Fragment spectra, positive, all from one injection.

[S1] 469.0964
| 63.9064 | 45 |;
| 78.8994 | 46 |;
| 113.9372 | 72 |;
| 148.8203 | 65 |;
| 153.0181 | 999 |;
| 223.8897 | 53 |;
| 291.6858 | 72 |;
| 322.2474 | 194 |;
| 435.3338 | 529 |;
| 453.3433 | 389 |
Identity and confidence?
C20H21O13+; most likely C20H20O13 as [M+H]+. No structure assigned. Some main peaks are unassigned, so the spectrum may be mixed. Retention time: 449 s.

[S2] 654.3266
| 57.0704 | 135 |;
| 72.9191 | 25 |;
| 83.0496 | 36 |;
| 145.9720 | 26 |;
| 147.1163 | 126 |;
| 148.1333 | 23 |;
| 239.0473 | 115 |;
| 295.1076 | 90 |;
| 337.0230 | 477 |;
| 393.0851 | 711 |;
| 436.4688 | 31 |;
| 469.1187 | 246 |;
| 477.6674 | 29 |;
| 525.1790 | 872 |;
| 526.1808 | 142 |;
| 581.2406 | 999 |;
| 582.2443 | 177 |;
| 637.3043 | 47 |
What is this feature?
[M+NH4]+ of C33H50O8P2, probably CC(C)(C)c1ccc(OP2(=O)OCC3(CO2)COP(=O)(Oc2ccc(C(C)(C)C)cc2C(C)(C)C)OC3)c(C(C)(C)C)c1. Retention time: 650 s.
Annotated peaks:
  637.3043 = C33H51O8P2+ (loss of NH3)
  581.2406 = C29H43O8P2+ (loss of C4H11N)
  525.1790 = C25H35O8P2+
  469.1187 = C21H27O8P2+
  393.0851 = C15H23O8P2+
  147.1163 = C11H15+
  57.0704 = C4H9+
Ranked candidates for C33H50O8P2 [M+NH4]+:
  CC(C)(C)c1ccc(OP2(=O)OCC3(CO2)COP(=O)(Oc2ccc(C(C)(C)C)cc2C(C)(C)C)OC3)c(C(C)(C)C)c1 71%
  none of these 29%

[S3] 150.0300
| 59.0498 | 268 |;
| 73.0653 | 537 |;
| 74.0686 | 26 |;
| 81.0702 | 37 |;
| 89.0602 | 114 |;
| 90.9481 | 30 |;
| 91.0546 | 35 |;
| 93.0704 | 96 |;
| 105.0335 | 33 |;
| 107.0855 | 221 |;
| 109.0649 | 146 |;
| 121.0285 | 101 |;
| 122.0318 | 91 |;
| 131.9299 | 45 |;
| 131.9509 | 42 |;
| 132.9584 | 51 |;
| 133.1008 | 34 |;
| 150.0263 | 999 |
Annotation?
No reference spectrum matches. No formula scored well. Retention time: 341 s.

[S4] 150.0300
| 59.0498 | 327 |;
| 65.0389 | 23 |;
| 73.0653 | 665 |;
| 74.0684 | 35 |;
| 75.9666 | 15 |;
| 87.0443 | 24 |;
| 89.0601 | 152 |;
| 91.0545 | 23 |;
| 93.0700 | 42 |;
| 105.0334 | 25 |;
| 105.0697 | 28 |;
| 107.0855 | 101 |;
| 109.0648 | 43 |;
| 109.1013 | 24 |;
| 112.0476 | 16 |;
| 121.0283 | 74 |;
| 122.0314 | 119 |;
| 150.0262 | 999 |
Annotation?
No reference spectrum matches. No formula scored well. Retention time: 519 s.

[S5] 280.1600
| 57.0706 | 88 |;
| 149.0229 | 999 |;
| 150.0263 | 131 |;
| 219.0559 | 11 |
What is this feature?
C16H23O4+; most likely C16H22O4 as [M+H]+. No structure assigned. Likely class: Benzene and substituted derivatives. What was isolated is the M+1 isotope of that ion. Retention time: 523 s.

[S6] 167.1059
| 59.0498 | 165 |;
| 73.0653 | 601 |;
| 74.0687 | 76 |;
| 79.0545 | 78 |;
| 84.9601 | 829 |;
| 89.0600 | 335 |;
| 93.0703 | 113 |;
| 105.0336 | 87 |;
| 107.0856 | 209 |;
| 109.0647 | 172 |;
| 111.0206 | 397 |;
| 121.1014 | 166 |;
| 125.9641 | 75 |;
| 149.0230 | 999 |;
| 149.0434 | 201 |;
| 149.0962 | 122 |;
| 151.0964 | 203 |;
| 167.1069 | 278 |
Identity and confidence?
Best ion formula, uncertain: C10H15O2+. Some main peaks are unassigned, so the spectrum may be mixed. Retention time: 441 s.

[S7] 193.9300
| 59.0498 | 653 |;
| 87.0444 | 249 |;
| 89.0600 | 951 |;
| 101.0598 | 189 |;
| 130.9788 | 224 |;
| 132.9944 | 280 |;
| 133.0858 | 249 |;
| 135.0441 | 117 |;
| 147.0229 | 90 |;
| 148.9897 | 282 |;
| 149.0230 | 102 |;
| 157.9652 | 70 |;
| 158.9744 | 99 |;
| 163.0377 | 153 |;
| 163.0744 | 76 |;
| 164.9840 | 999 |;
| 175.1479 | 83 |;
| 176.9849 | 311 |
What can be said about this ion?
Likely metal adduct ion. Retention time: 136 s.

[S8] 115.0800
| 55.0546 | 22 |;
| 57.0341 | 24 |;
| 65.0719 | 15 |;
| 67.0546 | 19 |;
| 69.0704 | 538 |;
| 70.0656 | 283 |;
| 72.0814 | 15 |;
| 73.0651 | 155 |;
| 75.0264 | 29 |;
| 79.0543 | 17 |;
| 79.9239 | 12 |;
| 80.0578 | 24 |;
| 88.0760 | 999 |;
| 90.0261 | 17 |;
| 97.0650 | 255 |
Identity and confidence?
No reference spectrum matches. No formula scored well. Retention time: 145 s.

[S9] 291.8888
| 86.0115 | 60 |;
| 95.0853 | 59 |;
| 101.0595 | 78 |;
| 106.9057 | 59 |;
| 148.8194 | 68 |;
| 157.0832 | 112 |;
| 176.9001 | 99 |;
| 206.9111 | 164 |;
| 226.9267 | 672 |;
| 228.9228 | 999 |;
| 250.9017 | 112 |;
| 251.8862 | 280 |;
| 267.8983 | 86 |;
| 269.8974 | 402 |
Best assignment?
Likely inorganic or metal-containing ion. This scan alone may not settle the call. Retention time: 854 s.

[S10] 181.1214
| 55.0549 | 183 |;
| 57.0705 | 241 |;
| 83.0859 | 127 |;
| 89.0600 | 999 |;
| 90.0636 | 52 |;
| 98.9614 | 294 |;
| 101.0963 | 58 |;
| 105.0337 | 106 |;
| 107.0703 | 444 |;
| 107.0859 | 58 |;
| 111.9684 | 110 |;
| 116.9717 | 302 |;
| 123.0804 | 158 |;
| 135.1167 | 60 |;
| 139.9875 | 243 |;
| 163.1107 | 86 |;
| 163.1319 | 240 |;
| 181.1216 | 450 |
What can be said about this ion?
C11H17O2+; most likely C11H16O2 as [M+H]+. No structure assigned. Retention time: 521 s.

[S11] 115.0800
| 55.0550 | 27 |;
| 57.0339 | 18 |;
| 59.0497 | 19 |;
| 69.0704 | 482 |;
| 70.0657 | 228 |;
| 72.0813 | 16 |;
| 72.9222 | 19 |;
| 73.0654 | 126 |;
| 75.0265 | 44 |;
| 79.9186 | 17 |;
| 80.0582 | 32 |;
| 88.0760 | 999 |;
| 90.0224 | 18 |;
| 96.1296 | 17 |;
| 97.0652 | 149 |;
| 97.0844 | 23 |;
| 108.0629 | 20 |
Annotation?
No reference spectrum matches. No formula scored well. Retention time: 283 s.

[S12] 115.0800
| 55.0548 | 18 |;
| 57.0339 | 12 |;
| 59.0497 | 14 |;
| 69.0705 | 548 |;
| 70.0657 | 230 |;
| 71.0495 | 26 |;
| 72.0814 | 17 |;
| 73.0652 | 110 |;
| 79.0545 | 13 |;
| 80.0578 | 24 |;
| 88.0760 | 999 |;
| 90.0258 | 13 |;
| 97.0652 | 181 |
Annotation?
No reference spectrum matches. No formula scored well. Retention time: 112 s.

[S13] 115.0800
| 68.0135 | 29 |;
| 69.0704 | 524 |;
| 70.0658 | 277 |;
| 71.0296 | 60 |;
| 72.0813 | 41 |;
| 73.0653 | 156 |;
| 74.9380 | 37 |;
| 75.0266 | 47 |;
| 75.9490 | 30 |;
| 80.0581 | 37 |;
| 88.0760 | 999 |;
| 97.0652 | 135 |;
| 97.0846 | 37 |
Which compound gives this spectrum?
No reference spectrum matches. No formula scored well. Retention time: 879 s.

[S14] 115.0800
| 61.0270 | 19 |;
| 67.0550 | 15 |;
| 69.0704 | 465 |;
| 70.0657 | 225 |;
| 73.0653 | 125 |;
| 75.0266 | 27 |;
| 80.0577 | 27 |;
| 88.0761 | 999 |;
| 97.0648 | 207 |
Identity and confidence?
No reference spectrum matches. No formula scored well. Retention time: 227 s.

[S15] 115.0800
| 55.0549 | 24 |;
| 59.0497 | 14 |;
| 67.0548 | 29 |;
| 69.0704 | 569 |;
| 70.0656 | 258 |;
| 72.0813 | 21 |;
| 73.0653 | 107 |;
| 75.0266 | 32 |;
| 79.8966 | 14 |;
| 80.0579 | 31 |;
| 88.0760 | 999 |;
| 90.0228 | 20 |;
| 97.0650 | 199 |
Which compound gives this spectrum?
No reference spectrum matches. No formula scored well. Retention time: 194 s.

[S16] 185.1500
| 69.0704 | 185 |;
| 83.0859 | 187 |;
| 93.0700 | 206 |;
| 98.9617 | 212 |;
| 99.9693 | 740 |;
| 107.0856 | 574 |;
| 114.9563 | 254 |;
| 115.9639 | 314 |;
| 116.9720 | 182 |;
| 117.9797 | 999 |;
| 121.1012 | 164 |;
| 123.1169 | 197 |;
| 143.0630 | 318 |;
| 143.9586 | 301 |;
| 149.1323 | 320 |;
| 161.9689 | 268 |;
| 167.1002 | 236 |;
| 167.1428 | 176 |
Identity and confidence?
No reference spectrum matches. No formula scored well. Retention time: 225 s.

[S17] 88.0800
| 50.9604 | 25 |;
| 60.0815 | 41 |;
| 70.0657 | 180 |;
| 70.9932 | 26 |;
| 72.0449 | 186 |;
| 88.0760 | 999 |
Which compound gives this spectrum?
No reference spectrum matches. No formula scored well. Retention time: 632 s.

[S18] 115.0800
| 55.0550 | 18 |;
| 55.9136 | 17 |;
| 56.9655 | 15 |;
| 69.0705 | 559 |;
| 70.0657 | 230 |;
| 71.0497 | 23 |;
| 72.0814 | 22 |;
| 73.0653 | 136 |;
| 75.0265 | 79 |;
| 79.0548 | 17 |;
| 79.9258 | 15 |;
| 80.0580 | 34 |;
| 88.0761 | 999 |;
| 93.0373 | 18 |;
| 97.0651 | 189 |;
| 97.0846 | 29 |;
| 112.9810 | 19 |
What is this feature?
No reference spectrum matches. No formula scored well. Retention time: 360 s.

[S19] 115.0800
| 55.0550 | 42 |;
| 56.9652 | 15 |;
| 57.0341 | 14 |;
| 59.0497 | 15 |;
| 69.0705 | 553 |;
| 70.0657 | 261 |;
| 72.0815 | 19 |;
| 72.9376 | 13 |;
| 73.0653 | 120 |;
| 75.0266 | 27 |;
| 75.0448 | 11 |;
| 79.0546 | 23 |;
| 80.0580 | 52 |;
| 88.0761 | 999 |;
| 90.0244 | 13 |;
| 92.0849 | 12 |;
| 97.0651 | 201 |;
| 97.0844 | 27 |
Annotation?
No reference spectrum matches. No formula scored well. Retention time: 7 s.

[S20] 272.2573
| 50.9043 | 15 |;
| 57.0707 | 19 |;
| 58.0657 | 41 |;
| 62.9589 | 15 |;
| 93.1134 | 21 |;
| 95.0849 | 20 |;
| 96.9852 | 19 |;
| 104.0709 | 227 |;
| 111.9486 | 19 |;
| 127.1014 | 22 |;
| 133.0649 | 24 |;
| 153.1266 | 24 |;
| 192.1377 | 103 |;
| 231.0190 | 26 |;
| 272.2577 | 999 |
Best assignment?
C16H34NO2+; most likely C16H33NO2 as [M+H]+. No structure assigned. Likely class: Carboxylic acids and derivatives. Retention time: 505 s.
Annotated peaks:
  272.2577 = C16H34NO2+ (precursor)
  104.0709 = C4H10NO2+
  95.0849 = C7H11+
  58.0657 = C3H8N+
  57.0707 = C4H9+
Ranked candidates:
  2-(Dodecyldimethylammonio)acetate, CCCCCCCCCCCC[N+](C)(C)CC(=O)[O-] as [M+H]+ 36%
  dodecyl 2-(dimethylamino)acetate, CCCCCCCCCCCCOC(=O)CN(C)C as [M+H]+ 6%
  Dodecyl methacrylate, C=C(C)C(=O)OCCCCCCCCCCCC as [M+NH4]+ 4%
  none of these 54%

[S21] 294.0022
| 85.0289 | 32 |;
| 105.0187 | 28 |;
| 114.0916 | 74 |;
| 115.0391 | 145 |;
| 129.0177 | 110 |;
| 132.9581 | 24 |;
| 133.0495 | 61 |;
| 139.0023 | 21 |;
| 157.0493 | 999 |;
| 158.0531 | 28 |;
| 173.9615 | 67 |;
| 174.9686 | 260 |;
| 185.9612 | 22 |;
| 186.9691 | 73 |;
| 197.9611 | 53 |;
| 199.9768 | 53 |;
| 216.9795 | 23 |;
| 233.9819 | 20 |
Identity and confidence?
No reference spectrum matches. Tentative formulas, best first: C7H8N3O8S+ 0.38. Low-mass fragments fit 115.0391 C5H7O3+. Retention time: 89 s.

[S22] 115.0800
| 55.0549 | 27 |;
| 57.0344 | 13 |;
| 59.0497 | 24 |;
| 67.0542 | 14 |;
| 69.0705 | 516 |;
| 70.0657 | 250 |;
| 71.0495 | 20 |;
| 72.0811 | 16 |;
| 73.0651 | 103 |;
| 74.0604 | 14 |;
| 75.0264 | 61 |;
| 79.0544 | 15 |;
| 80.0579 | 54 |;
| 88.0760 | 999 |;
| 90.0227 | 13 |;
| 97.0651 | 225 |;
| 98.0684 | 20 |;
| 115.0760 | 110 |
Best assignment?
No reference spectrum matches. No formula scored well. Retention time: 338 s.

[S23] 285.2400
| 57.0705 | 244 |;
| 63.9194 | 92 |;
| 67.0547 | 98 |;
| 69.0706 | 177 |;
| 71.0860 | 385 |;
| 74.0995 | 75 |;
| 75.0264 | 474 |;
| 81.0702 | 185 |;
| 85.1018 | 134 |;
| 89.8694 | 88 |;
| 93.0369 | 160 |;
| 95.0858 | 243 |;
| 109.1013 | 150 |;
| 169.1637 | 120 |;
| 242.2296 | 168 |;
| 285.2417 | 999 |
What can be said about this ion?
Ion formula C17H33O3+; adduct and structure open. Likely class: Glycerolipids. Retention time: 628 s.
Annotated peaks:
  285.2417 = C17H33O3+ (precursor)
  109.1013 = C8H13+
  95.0858 = C7H11+
  85.1018 = C6H13+
  81.0702 = C6H9+
  71.0860 = C5H11+
  69.0706 = C5H9+
  67.0547 = C5H7+
  57.0705 = C4H9+

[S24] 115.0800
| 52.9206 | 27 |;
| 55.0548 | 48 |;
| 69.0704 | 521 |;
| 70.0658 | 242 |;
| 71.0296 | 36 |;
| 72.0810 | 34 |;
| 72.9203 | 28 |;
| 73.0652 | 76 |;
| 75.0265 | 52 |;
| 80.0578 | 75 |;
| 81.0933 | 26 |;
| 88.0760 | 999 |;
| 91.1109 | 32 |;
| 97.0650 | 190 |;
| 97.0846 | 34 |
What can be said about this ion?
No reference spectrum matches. No formula scored well. Retention time: 487 s.

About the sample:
Listed for the study as a whole: Bacteria, Fungi
Instrument: Q Exactive Plus
Setting: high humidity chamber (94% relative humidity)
Material: building material coupon swab
Title: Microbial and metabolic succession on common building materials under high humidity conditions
